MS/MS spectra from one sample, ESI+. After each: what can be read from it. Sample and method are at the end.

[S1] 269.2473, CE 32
# DOMINANT (>40%)
69.0698 [C5H9+]	81.0698 [C6H9+ (C11H24O2 lost)]	83.0854 [C6H11+ (C11H22O2 lost)]	95.0854 [C7H11+ (C10H22O2 lost)]	109.1010 [C8H13+ (C9H20O2 lost)]	121.1010	123.0802	123.1165	251.1997
# INTERMEDIATE (10-40%)
97.0647 [C6H9O+ (C11H24O lost)]	107.0854 [C8H11+ (C9H22O2 lost)]	127.1114 [C8H15O+ (C9H18O lost)]	135.1164 [C10H15+ (C7H18O2 lost)]	137.1321 [C10H17+ (C7H16O2 lost)]	149.1324	165.0909	233.2270 [C17H29+ (2 H2O lost)]	269.2467 [precursor]
Likely formula C17H32O2 ([M+H]+, ion C17H33O2+). (p = 0.83) The spectrum may be mixed. RT = 255 s.
Possible structures for C17H32O2 [M+H]+ (probability): 16% CC(O)CC1C(C)(O)CCC2C(C)(C)CCCC21C; 84% not listed

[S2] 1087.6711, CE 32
# DOMINANT (>40%)
184.0728 [C5H15NO4P+]	1087.6707 [precursor]
# INTERMEDIATE (10-40%)
86.0963 [C5H12N+]	104.1068 [C5H14NO+]	124.9994 [C2H6O4P+]	520.3387	568.3394
Tentative composition C56H101N2O14P2+. (p = 0.59). RT = 256 s

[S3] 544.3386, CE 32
# DOMINANT (>40%)
184.0728 [C5H15NO4P+]
# INTERMEDIATE (10-40%)
86.0963 [C5H12N+]	124.9995 [C2H6O4P+]	544.3381 [precursor]
Tentatively the lipid LPC 20:4 (C28H50NO7P, [M+H]+). (p = 0.53). RT = 253 s

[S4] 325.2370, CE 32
# DOMINANT (>40%)
109.1010 [C8H13+]	293.2108 [C18H29O3+ (CH4O lost)]	307.2628
# INTERMEDIATE (10-40%)
69.0698 [C5H9+]	71.0854 [C5H11+]	81.0698 [C6H9+]	83.0854 [C6H11+]	95.0854 [C7H11+]	97.0645 [C6H9O+]	97.1009 [C7H13+]	107.0853 [C8H11+]	121.1010	123.0801	123.1165	137.1319 [C10H17+ (C9H16O4 lost)]	151.1476 [C11H19+ (C8H14O4 lost)]	267.1589 [C15H23O4+ (C4H10 lost)]	307.2258 [C19H31O3+ (H2O lost)]
Likely formula C19H32O4 ([M+H]+, ion C19H33O4+). (p = 0.78) The spectrum may be mixed. RT = 255 s

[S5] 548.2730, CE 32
# DOMINANT (>40%)
505.2312 [C25H39NaO7P+ (C2H5N lost)]	548.2729 [precursor]
# INTERMEDIATE (10-40%)
89.0596	451.3618	468.3881	487.2204 [C25H37NaO6P+ (C2H7NO lost)]
# MINOR (<10%)
57.0700 [C4H9+]	67.0541 [C5H7+]	71.0854 [C5H11+]	95.0855 [C7H11+]	97.0649 [C6H9O+]	99.0437 [C5H7O2+]	120.9659	133.0856	195.0026 [C3H9NaO6P+]	385.2727	407.2536	425.2648
Probably LPE 22:6, C27H44NO7P, as [M+Na]+. This scan alone may not settle the call. (p = 0.72). RT = 257 s

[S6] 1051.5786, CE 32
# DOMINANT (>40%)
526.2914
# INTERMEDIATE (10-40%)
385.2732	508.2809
Tentative composition C54H89N2O14P2+. Much of the strong signal is not assigned to this ion. RT = 257 s

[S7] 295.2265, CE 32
# DOMINANT (>40%)
277.2158 [C18H29O2+ (H2O lost)]
# INTERMEDIATE (10-40%)
67.0541 [C5H7+]	69.0698 [C5H9+]	79.0542 [C6H7+]	81.0334 [C5H5O+]	81.0698 [C6H9+]	93.0697 [C7H9+]	95.0490 [C6H7O+]	95.0853 [C7H11+]	107.0854 [C8H11+ (C10H20O3 lost)]	109.1010 [C8H13+ (C10H18O3 lost)]	123.0802	151.1115 [C10H15O+ (C8H16O2 lost)]	295.2260 [precursor]
# MINOR (<10%)
97.0647 [C6H9O+ (C12H22O2 lost)]	121.1010	133.1010 [C10H13+ (C8H18O3 lost)]	231.2111 [C17H27+ (CH2O2 + H2O lost)]
Tentatively the lipid FA 18:3;O (C18H30O3, [M+H]+). (p = 0.55). RT = 250 s

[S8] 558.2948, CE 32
# DOMINANT (>40%)
558.2947 [precursor]
# INTERMEDIATE (10-40%)
86.0963 [C5H12N+]	162.9554 [C2H5KO4P+]	499.2210 [C23H41KO7P+ (C3H9N lost)]
# MINOR (<10%)
62.0300	62.0341	67.0540 [C5H7+]	69.0698 [C5H9+]	71.0729	81.0698 [C6H9+]	95.0853 [C7H11+]	97.0648 [C6H9O+]	99.0437 [C5H7O2+]	109.1008 [C8H13+]	121.1005	123.0802	123.1163	337.2727 [C21H37O3+]
Likely formula C26H50NO7P ([M+K]+, ion C26H50KNO7P+). (p = 0.72). RT = 253 s

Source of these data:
Species: Mus musculus
MS platform: Thermo Q Exactive HF hybrid Orbitrap
Medium: standard chow diet
Material: liver
Dataset: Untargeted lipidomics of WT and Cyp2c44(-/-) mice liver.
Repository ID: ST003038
